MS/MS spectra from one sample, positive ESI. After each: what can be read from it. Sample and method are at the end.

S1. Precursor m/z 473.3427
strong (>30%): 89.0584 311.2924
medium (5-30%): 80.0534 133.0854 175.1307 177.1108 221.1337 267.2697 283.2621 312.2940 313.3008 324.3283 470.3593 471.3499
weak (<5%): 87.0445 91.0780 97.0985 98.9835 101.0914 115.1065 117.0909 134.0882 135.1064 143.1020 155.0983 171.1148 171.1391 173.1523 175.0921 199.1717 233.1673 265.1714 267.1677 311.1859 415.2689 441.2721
Low-mass fragments fit 89.0584 C4H9O2+. Commonly read as 89.0584 (polyethylene glycol unit), though other structures fit. Eluted at 475 s.

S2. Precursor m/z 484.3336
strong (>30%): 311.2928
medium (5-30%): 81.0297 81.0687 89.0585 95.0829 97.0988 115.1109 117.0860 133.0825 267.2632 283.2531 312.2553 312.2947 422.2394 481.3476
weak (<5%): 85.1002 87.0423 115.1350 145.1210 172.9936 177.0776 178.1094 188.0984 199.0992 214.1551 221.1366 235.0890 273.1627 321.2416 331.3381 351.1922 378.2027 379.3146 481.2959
Low-mass fragments fit 115.1109 C7H15O+, 89.0585 C4H9O2+, 81.0687 C6H9+. Eluted at 474 s.

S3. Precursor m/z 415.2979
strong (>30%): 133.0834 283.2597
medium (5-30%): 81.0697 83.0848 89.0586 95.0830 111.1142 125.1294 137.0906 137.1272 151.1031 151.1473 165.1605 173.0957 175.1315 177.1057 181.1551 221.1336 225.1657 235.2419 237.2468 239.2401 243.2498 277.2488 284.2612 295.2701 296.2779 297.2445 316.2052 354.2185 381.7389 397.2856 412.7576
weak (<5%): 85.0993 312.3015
Low-mass fragments fit 151.1473 C11H19+, 89.0586 C4H9O2+, 83.0848 C6H11+, 81.0697 C6H9+. Commonly read as 89.0586 (polyethylene glycol unit), though other structures fit. Eluted at 447 s.

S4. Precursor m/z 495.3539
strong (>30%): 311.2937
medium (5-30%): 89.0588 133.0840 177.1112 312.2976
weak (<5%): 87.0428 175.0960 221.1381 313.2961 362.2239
Tentative composition C24H52N2O6P+. A better scan would help confirm this. Eluted at 473 s.

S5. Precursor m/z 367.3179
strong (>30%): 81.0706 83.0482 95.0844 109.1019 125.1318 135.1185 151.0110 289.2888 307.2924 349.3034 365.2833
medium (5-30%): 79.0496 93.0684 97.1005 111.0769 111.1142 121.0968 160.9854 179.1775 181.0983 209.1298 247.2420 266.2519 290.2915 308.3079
Tentative composition C23H43O3+. A better scan would help confirm this. Eluted at 461 s.

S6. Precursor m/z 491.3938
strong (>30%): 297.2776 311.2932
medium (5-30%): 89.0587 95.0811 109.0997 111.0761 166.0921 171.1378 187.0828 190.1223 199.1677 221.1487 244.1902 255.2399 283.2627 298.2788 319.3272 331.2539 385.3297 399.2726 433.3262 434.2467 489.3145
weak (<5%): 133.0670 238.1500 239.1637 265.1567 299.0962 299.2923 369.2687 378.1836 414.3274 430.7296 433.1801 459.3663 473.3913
Ion formula C27H55O7+; adduct and structure open. A better scan would help confirm this. Eluted at 473 s.

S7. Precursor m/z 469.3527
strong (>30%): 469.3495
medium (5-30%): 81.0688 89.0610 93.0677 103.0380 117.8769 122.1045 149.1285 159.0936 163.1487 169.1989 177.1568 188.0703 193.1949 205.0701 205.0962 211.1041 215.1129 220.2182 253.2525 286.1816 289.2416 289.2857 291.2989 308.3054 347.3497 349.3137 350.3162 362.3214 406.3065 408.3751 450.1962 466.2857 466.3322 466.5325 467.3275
Tentative composition C27H49O6+. Eluted at 469 s.

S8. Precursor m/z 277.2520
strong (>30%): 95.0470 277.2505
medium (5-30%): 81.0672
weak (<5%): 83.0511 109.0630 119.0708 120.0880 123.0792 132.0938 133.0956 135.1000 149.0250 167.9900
Tentative composition C19H33O+. Eluted at 447 s.

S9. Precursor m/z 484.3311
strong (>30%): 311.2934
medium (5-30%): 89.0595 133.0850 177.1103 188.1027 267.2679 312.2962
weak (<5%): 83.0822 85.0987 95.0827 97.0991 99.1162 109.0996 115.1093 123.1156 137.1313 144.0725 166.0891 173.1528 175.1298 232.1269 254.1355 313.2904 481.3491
Low-mass fragments fit 89.0595 C4H9O2+. Eluted at 476 s.

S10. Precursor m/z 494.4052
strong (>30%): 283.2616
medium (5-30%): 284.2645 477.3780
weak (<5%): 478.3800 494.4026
Ion formula C26H56NO7+; adduct and structure open. Much of the strong signal is not assigned to this ion. Eluted at 456 s.

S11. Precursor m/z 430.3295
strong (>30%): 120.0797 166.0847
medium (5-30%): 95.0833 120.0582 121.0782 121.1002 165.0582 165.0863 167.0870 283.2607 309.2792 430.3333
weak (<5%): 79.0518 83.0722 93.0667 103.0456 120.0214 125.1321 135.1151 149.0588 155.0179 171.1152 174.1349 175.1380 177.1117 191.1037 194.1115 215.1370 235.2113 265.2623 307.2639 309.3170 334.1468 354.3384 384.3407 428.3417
Ion formula C27H44NO3+; adduct and structure open. A better scan would help confirm this. Estimated probability 0.97. Eluted at 460 s.
Fragment ions: m/z 283.2607 C18H35O2+ | m/z 166.0847 C9H12NO2+ | m/z 121.1002 C9H13+ | m/z 120.0797 C8H10N+

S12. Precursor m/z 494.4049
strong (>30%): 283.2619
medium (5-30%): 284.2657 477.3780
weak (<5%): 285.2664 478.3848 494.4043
Ion formula C26H56NO7+; adduct and structure open. Much of the strong signal is not assigned to this ion. Eluted at 457 s.

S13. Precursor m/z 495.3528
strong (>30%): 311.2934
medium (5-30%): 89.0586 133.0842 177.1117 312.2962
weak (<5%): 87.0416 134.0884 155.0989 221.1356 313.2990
Tentative composition C24H52N2O6P+. A better scan would help confirm this. Eluted at 474 s.

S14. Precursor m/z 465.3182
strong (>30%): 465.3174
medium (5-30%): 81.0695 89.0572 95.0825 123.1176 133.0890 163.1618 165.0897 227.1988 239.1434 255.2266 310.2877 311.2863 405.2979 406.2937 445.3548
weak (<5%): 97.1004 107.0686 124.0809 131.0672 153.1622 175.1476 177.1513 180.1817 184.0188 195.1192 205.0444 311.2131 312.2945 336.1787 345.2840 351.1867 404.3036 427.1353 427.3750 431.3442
Tentative composition C27H45O6+. A better scan would help confirm this. Eluted at 464 s.

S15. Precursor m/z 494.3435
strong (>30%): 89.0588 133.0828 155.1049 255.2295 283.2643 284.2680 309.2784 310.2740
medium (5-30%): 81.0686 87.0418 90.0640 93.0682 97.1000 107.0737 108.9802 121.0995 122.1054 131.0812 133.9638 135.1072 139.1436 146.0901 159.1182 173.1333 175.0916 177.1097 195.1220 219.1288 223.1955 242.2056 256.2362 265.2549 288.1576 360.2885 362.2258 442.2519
Low-mass fragments fit 146.0901 C5H12N3O2+, 121.0995 C9H13+, 97.1000 C7H13+, 93.0682 C7H9+, 89.0588 C4H9O2+, 81.0686 C6H9+. Commonly read as 89.0588 (polyethylene glycol unit), though other structures fit. Eluted at 450 s.

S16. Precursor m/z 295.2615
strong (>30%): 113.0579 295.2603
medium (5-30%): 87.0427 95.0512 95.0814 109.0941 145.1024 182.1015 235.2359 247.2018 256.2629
Ion formula C19H35O2+; adduct and structure open. A better scan would help confirm this. Estimated probability 0.91. Eluted at 447 s.
Fragment ions: m/z 295.2603 precursor | m/z 247.2018 C17H27O+ | m/z 113.0579 C6H9O2+ | m/z 87.0427 C4H7O2+
Chance of each structure for C19H34O2 [M+H]+: Sterculic acid, CCCCCCCCC1=C(CCCCCCCC(=O)O)C1 0.05 | 2-methylpropyl (2E,4E)-3,7,11-trimethyldodeca-2,4-dienoate, CC(C=CCC(C)CCCC(C)C)=CC(=O)OCC(C)C 0.04 | butan-2-yl (2E,4E)-3,7,11-trimethyldodeca-2,4-dienoate, CCC(C)OC(=O)C=C(C)C=CCC(C)CCCC(C)C 0.04 | something else 0.87

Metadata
Organism or sample type: Homo sapiens
Acquired on: maXis
Study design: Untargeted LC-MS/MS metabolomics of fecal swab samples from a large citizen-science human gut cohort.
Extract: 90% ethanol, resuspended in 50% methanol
Material: feces
Clinical group: unhealthy (not otherwise specified)
Title: AmericanGut3K dataset
